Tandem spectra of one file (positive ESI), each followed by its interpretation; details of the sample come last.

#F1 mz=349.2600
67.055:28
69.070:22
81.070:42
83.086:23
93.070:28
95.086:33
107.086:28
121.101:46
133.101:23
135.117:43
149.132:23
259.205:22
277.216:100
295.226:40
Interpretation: Low-mass fragments fit 149.132 C11H17+, 135.117 C10H15+, 133.101 C10H13+, 107.086 C8H11+, 95.086 C7H11+, 93.070 C7H9+, 83.086 C6H11+, 81.070 C6H9+, 69.070 C5H9+, 67.055 C5H7+. No formula scored well. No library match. Retention 3.0 min.

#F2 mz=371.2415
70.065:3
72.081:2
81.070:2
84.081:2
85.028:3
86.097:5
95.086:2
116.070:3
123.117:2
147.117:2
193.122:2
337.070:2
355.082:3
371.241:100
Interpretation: Ion formula probably C16H31N6O4+. This spectrum alone may not be enough to confirm it. Retention 3.0 min.
Peak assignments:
70.065 C4H8N+
72.081 C4H10N+
81.070 C6H9+
84.081 C5H10N+
85.028 C4H5O2+
86.097 C5H12N+
95.086 C7H11+
116.070 C5H10NO2+
123.117 C9H15+
147.117 C11H15+
193.122 C12H17O2+
371.241 precursor

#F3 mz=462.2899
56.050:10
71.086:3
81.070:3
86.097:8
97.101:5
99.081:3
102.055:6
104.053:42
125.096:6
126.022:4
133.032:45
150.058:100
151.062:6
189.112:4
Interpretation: Ion formula probably C23H44NO6S+. Retention 3.0 min.
Peak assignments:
56.050 C3H6N+
86.097 C5H12N+
97.101 C7H13+
102.055 C4H8NO2+
104.053 C4H10NS+
125.096 C8H13O+
133.032 C5H9O2S+
150.058 C5H12NO2S+

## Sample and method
Source: Mus musculus
Instrument: Q Exactive
Preparation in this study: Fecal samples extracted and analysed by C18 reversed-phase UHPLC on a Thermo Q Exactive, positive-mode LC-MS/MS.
Material: feces
Strain: C57BL/6N
Medium: regular chow diet
Latitude and longitude as deposited: 42.06 N, 87.67 W
Method: C18 RP UHPLC, Q Exactive, positive mode
Treatment: control (no sleep disruption)
Time: day 2 of sleep disruption
Dataset: ONR MouseStudy
Keywords: Sleep Disruption
Accession: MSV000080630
